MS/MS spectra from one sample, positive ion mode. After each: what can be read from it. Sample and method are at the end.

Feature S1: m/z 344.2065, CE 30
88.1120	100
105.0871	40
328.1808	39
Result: Ion formula probably C17H30NO6+. This scan alone may not settle the call. Estimated probability 0.88. The spectrum may be mixed. Retention time: 0.6 min.
Peak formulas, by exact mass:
88.1120: C5H14N+

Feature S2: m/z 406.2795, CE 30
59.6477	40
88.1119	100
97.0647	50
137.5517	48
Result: Ion formula probably C20H40NO7+. This scan alone may not settle the call. Estimated probability 0.86. The spectrum may be mixed. Retention time: 0.6 min.
Peak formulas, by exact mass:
97.0647: C6H9O+
88.1119: C5H14N+

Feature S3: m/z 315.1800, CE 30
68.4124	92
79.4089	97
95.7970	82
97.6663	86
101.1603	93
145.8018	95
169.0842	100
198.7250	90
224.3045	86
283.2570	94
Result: Ion formula probably C16H27O6+. Another ion of the same compound would help confirm this. Some main peaks are unassigned, so the spectrum may be mixed. The spectrum may be mixed. Retention time: 0.6 min.

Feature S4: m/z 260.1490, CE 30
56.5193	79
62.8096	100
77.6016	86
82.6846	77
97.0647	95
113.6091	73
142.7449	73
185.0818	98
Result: Composition C12H22NO5+; not identified further. This scan alone may not settle the call. Some main peaks are unassigned, so the spectrum may be mixed. Retention time: 0.6 min.

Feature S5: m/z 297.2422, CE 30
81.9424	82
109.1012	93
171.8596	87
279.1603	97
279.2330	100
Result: Likely formula C18H32O3 ([M+H]+, ion C18H33O3+). The spectrum may be mixed. Retention time: 0.6 min.

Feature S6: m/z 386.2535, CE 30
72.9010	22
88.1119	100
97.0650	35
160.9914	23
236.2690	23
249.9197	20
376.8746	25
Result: Ion formula probably C20H36NO6+. This scan alone may not settle the call. Estimated probability 0.87. The spectrum may be mixed. Retention time: 0.6 min.
Peak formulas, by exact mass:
97.0650: C6H9O+
88.1119: C5H14N+

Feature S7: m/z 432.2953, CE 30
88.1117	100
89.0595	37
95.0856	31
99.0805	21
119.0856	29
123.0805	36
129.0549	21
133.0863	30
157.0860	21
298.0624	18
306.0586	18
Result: Ion formula probably C22H42NO7+. This scan alone may not settle the call. Estimated probability 0.77. The spectrum may be mixed. Retention time: 0.6 min.
Peak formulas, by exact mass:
157.0860: C8H13O3+
133.0863: C6H13O3+
129.0549: C6H9O3+
123.0805: C8H11O+
119.0856: C9H11+
99.0805: C6H11O+
95.0856: C7H11+
89.0595: C4H9O2+
88.1117: C5H14N+

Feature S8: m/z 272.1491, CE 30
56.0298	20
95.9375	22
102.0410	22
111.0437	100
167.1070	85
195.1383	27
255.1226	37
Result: Likely formula C13H18O5 ([M+NH4]+, ion C13H22NO5+). Estimated probability 0.89. Retention time: 0.6 min.
Peak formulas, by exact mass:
255.1226: C13H19O5+ (NH3 lost)
195.1383: C12H19O2+ (CH3NO3 lost)
167.1070: C10H15O2+
111.0437: C6H7O2+

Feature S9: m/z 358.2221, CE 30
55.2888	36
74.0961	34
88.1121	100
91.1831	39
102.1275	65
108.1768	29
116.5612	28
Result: Ion formula probably C18H32NO6+. This scan alone may not settle the call. Estimated probability 0.83. The spectrum may be mixed. Retention time: 0.6 min.
Peak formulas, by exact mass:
102.1275: C6H16N+
88.1121: C5H14N+
74.0961: C4H12N+

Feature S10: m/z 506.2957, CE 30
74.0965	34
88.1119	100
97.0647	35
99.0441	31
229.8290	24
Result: Candidate ion formulas, none certain: C24H44NO10+, score 0.81. Assuming C24H44NO10+: main product ions: 99.0441 C5H7O2+, 97.0647 C6H9O+. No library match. The spectrum may be mixed. Retention time: 0.6 min.

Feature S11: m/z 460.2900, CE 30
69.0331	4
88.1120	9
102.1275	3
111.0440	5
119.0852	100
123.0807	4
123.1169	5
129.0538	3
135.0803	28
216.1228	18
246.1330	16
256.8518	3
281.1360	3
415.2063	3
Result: Candidate ion formulas, none certain: C23H42NO8+, score 0.91. Assuming C23H42NO8+: assigned ions: 246.1330 C11H20NO5+, 216.1228 C10H18NO4+, 135.0803 C9H11O+, 123.1169 C9H15+, 123.0807 C8H11O+, 119.0852 C9H11+, 111.0440 C6H7O2+. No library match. The spectrum may be mixed. Retention time: 0.6 min.

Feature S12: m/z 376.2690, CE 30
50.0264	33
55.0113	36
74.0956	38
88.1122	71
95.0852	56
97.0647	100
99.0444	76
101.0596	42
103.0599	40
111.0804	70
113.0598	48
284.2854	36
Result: Ion formula probably C19H38NO6+. This scan alone may not settle the call. Estimated probability 0.77. The spectrum may be mixed. Retention time: 0.6 min.
Peak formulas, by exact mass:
113.0598: C6H9O2+
111.0804: C7H11O+
101.0596: C5H9O2+
99.0444: C5H7O2+
97.0647: C6H9O+
95.0852: C7H11+
88.1122: C5H14N+
74.0956: C4H12N+

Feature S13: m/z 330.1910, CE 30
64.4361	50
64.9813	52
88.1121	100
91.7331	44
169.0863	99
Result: Ion formula probably C16H28NO6+. Estimated probability 0.90. The spectrum may be mixed. Retention time: 0.6 min.
Peak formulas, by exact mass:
169.0863: C9H13O3+
88.1121: C5H14N+

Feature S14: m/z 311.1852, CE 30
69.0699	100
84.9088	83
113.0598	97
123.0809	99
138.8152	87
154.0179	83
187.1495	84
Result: Ion formula probably C17H27O5+. This scan alone may not settle the call. The spectrum may be mixed. Retention time: 0.6 min.

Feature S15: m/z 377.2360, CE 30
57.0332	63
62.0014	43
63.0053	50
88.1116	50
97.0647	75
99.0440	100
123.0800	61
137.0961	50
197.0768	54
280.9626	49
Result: Ion formula probably C18H34NO7+. What was isolated is the M+1 isotope of that ion. Estimated probability 0.76. The spectrum may be mixed. Retention time: 0.6 min.

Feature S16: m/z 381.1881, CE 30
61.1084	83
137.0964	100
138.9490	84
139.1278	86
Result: Ion formula probably C18H30NaO7+. Another ion of the same compound would help confirm this. Some main peaks are unassigned, so the spectrum may be mixed. The spectrum may be mixed. Retention time: 0.6 min.

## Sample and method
Species: Caenorhabditis elegans
MS platform: Thermo Orbitrap ID-X Tribrid
Study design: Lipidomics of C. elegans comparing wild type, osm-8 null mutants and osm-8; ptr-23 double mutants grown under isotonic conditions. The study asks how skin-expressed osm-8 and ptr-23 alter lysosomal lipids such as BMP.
Material: whole worms (day 1 adults)
Time: day 1 adult
Method: positive mode lipidomics, C18
Genotype: osm-8(dr170) mutant
Medium: NGM plates with OP50, 51 mM NaCl
Study: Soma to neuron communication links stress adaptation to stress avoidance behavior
